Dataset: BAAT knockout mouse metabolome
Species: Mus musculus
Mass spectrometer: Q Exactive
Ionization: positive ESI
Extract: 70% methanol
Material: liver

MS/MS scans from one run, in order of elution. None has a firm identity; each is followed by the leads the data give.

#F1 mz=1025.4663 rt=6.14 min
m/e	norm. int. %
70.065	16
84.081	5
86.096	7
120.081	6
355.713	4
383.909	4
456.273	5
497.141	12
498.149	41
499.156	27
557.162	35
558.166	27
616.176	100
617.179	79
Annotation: By mass alone: 86.096 C5H12N+, 70.065 C4H8N+. Commonly read as 70.065 (proline immonium), though other structures fit. No formula scored well. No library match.

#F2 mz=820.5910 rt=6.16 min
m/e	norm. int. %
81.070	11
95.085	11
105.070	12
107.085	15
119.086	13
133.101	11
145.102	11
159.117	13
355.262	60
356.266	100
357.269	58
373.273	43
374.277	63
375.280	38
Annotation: By mass alone: 159.117 C12H15+, 145.102 C11H13+, 133.101 C10H13+, 119.086 C9H11+, 107.085 C8H11+, 105.070 C8H9+, 95.085 C7H11+, 81.070 C6H9+. No formula scored well. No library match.

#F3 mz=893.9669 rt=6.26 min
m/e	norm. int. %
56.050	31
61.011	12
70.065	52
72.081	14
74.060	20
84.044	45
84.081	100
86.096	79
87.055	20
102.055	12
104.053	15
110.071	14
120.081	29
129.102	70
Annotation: By mass alone: 110.071 C5H8N3+, 102.055 C4H8NO2+, 87.055 C3H7N2O+, 86.096 C5H12N+, 84.081 C5H10N+, 84.044 C4H6NO+, 74.060 C3H8NO+, 72.081 C4H10N+, 70.065 C4H8N+, 56.050 C3H6N+. Commonly read as 86.096 (leucine or isoleucine immonium), 84.081 (lysine or pipecolate immonium), 84.044 (glutamate or glutamine fragment), though other structures fit. No formula scored well. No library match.
